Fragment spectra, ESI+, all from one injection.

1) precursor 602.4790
{"x": [119.086, 133.101, 145.101, 149.096, 163.112, 239.179, 257.190, 275.200, 276.203, 307.226], "i": [146, 163, 174, 162, 189, 150, 185, 999, 233, 326], "ion": ["C9H11+", "C10H13+", "C11H13+", "C10H13O+", "C11H15O+", "C18H23+", "C18H25O+", "C18H27O2+", "", "C19H31O3+"]}
Interpretation: Tentative composition C37H64NO5+. Observed at 6.4 min.

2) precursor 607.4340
{"x": [329.208, 330.211, 497.419, 547.280, 607.433], "i": [101, 28, 12, 6, 999], "ion": ["C19H30NaO3+", "", "", "", "precursor"]}
Interpretation: Tentative composition C37H60NaO5+. Observed at 6.4 min.

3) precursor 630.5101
{"x": [75.044, 81.070, 95.086, 107.085, 109.101, 145.101, 275.200, 276.203, 307.228, 519.401], "i": [499, 276, 213, 241, 247, 218, 999, 281, 280, 221], "ion": ["C3H7O2+", "C6H9+", "C7H11+", "C8H11+", "C8H13+", "C11H13+", "C18H27O2+", "", "C19H31O3+", ""]}
Interpretation: C39H68NO5+; most likely C39H64O5 as [M+NH4]+. No structure assigned. Observed at 6.4 min.

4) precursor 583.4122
{"x": [95.085, 107.087, 109.101, 119.086, 121.101, 123.117, 145.101, 147.117, 157.101, 205.159], "i": [481, 487, 999, 630, 554, 533, 617, 412, 527, 692], "ion": ["C7H11+", "", "C8H13+", "C9H11+", "", "C9H15+", "C11H13+", "C11H15+", "C12H13+", "C14H21O+"]}
Interpretation: Tentative composition C40H55O3+. Observed at 6.4 min.
Candidates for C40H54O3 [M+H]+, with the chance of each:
Adonixanthin, CC(C=CC=C(C)C=CC1=C(C)CC(O)CC1(C)C)=CC=CC=C(C)C=CC=C(C)C=CC1=C(C)C(=O)C(O)CC1(C)C 11%
other 89%

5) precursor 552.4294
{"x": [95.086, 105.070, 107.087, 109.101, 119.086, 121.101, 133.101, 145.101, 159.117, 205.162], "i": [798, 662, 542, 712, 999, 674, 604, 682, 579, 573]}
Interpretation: Low-mass fragments fit 159.117 C12H15+, 145.101 C11H13+, 133.101 C10H13+, 119.086 C9H11+, 109.101 C8H13+, 105.070 C8H9+, 95.086 C7H11+. Ranked ion formulas (unconfirmed): C29H62NO6S+ 0.14. Observed at 6.5 min.

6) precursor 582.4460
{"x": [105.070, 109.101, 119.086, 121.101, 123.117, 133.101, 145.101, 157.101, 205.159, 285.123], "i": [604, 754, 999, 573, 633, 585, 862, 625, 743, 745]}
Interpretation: Low-mass fragments fit 157.101 C12H13+, 145.101 C11H13+, 133.101 C10H13+, 123.117 C9H15+, 119.086 C9H11+, 109.101 C8H13+, 105.070 C8H9+. Observed at 6.5 min.

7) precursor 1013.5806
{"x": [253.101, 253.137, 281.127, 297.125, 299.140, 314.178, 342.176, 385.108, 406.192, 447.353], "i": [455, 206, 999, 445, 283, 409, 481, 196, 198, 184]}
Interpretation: Unassigned. Observed at 6.5 min.

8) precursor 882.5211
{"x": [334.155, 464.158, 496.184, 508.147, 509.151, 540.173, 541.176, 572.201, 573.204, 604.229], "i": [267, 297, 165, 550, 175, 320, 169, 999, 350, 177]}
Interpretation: Not annotated. Observed at 6.5 min.

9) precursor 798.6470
{"x": [95.086, 250.253, 262.253, 263.256, 280.263, 519.293, 521.307, 600.572, 601.575, 618.582], "i": [68, 76, 999, 218, 76, 86, 62, 147, 84, 74], "ion": ["C7H11+", "C17H32N+", "C18H32N+", "", "C18H34NO+", "", "", "C40H74NO2+", "C37H77O5+", "C40H76NO3+"]}
Interpretation: Tentatively the lipid HexCer 40:2;O3 (C46H87NO9, [M+H]+). Observed at 6.5 min.

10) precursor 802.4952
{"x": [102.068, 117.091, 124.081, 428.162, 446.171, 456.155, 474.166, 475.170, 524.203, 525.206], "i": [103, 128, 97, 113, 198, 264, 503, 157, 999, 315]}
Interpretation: Unknown. Observed at 6.5 min.

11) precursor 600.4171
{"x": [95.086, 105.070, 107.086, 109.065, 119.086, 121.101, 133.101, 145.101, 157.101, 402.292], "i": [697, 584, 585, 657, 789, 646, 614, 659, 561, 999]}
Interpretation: Low-mass fragments fit 157.101 C12H13+, 145.101 C11H13+, 133.101 C10H13+, 119.086 C9H11+, 109.065 C7H9O+, 107.086 C8H11+, 105.070 C8H9+, 95.086 C7H11+. Ranked ion formulas (unconfirmed): C36H59NO4P+ 0.20. Observed at 6.5 min.

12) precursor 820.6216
{"x": [80.055, 89.061, 102.069, 117.091, 124.082, 146.094, 168.107, 335.265, 389.215, 820.624], "i": [35, 31, 59, 47, 34, 47, 41, 34, 31, 999], "ion": ["", "", "", "C6H13O2+", "", "", "", "", "", "precursor"]}
Interpretation: Tentative composition C48H87NO7P+. A better scan would help confirm this. Observed at 6.5 min.

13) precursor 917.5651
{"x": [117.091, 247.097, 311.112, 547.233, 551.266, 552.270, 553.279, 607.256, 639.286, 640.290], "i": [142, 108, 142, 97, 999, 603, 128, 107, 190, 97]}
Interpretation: Low-mass fragments fit 117.091 C6H13O2+. Observed at 6.5 min.

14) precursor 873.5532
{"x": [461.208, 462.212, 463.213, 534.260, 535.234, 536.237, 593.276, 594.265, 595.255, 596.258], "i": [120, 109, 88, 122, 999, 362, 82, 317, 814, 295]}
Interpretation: Not annotated. Observed at 6.6 min.

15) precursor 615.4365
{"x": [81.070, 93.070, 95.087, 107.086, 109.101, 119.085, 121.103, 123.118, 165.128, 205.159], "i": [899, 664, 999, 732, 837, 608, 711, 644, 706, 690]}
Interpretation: Low-mass fragments fit 165.128 C11H17O+, 119.085 C9H11+, 109.101 C8H13+, 107.086 C8H11+, 93.070 C7H9+, 81.070 C6H9+. Observed at 6.6 min.

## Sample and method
Organism or sample type: Zea mays
Instrument: Q-Exactive
Preparation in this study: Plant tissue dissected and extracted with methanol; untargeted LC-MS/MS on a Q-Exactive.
Extract: methanol
Treatment: untreated control
Material: corn plant tissue
Dataset: Corn-Bacillus Interaction V
